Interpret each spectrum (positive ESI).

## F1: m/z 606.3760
109.101/0.37 [C8H13+]
110.106/0.08
113.062/0.08
135.114/0.07
155.108/0.22
156.107/0.06
219.213/0.10
229.144/0.14 [C12H21O4+]
237.216/0.30
241.080/0.07
280.258/0.24
311.253/0.14
352.155/0.10 [C14H27NO7P+]
465.357/1.00 [C28H49O5+]
466.362/0.31
467.361/0.08
491.429/0.08
570.010/0.06
ID: Best ion formula, uncertain: C30H57NO9P+. Likely class: Glycerophospholipids. Retention 6.4 min.

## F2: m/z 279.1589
136.932/0.10
147.053/0.12
149.024/1.00 [C8H5O3+]
150.029/0.20
167.033/0.09 [C8H7O4+]
169.018/0.10
178.879/0.11
196.861/0.12
197.858/0.08
202.101/0.09
205.102/0.10
206.940/0.11
219.060/0.07
241.073/0.08
246.051/0.05
249.185/0.06
ID: Ion C16H23O4+, likely [M+H]+ of C16H22O4; structure open. Retention 6.5 min.
Ranked candidates for C16H22O4 [M+H]+: Dibutyl phthalate, CCCCOC(=O)c1ccccc1C(=O)OCCCC (8%); Diisobutyl phthalate, CC(C)COC(=O)c1ccccc1C(=O)OCC(C)C (3%); other (89%)

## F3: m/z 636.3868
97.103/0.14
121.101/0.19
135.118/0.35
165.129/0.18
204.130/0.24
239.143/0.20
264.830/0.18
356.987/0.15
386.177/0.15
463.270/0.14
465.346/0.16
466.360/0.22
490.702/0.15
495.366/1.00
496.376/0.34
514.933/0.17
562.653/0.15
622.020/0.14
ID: Precursor loses C2H8NO4P to 495.366. Small ions: 135.118 C10H15+. Retention 6.6 min.

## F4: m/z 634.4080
121.110/0.12
137.174/0.09
147.122/0.16
258.184/0.12 [C17H24NO+]
281.270/0.18
357.341/0.16
380.184/0.10 [C16H31NO7P+]
399.124/0.10
423.057/0.09
492.702/0.12
493.383/1.00 [C30H54O3P+]
494.382/0.29 [C29H52NO5+]
494.423/0.14 [C30H56NO4+]
496.400/0.14 [C29H54NO5+]
509.971/0.12
512.128/0.16
518.380/0.13
518.417/0.15
ID: Best ion formula, uncertain: C32H61NO9P+. Retention 6.8 min.

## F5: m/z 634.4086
131.034/0.08 [C5H7O4+]
137.144/0.08
147.114/0.12
149.133/0.07 [C11H17+]
165.128/0.07 [C11H17O+]
183.144/0.08
201.152/0.07
219.214/0.07
237.222/0.14 [C16H29O+]
241.174/0.07
280.261/0.11
281.268/0.07
311.257/0.12 [C19H35O3+]
393.878/0.07
493.387/1.00 [C30H53O5+]
494.390/0.42
495.384/0.07
616.390/0.07
ID: Best ion formula, uncertain: C32H61NO9P+. Likely class: Glycerophospholipids. Retention 6.8 min.

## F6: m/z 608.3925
95.084/0.09 [C7H11+]
105.069/0.09 [C8H9+]
109.106/0.26
137.129/0.08
142.926/0.08
155.110/0.13
173.116/0.16
180.140/0.08
198.120/0.08
198.148/0.10 [C11H20NO2+]
239.237/0.34 [C16H31O+]
282.273/0.07
313.285/0.11
451.158/0.07
467.372/1.00 [C28H51O5+]
468.374/0.29
470.376/0.08
590.375/0.10
ID: Best ion formula, uncertain: C30H59NO9P+. Retention 6.9 min.

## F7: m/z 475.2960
107.963/0.09
133.983/0.09
147.109/0.10
175.018/0.12
233.002/0.07
251.049/1.00
252.051/0.06
301.087/0.06
306.986/0.08
307.108/0.93 [C16H20O4P+]
308.106/0.05
309.114/0.08
354.098/0.06
363.174/0.80 [C20H28O4P+]
364.161/0.07
420.236/0.06
433.224/0.11
460.984/0.11
ID: Ion C28H44O4P+, likely [M+H]+ of C28H43O4P; structure open. Likely class: Organic phosphoric acids and derivatives. Retention 7.2 min.
Ranked candidates for C28H43O4P [M+H]+: bis(2,4-ditert-butylphenyl) hydrogen phosphate, CC(C)(C)c1ccc(OP(=O)(O)Oc2ccc(C(C)(C)C)cc2C(C)(C)C)c(C(C)(C)C)c1 (30%); bis(2,6-ditert-butylphenyl) hydrogen phosphate, CC(C)(C)c1cccc(C(C)(C)C)c1OP(=O)(O)Oc1c(C(C)(C)C)cccc1C(C)(C)C (7%); CC(C)(C)CC(C)(C)c1ccc(OP(=O)(O)Oc2ccc(C(C)(C)CC(C)(C)C)cc2)cc1 (4%); bis(3,5-ditert-butylphenyl) hydrogen phosphate, CC(C)(C)c1cc(OP(=O)(O)Oc2cc(C(C)(C)C)cc(C(C)(C)C)c2)cc(C(C)(C)C)c1 (3%); other (56%)

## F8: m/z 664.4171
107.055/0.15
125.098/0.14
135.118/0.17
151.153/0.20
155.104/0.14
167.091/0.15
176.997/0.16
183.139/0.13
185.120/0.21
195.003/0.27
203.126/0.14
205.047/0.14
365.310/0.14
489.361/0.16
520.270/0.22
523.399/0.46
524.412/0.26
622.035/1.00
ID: Precursor loses C2H8NO4P to 523.399. Small ions: 135.118 C10H15+. Retention 7.2 min.

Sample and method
Organism or sample type: Vibrio mediterranei
Acquired on: maXis
Treatment: monoculture
Material: bacterial culture
Setting: 20 °C
Method: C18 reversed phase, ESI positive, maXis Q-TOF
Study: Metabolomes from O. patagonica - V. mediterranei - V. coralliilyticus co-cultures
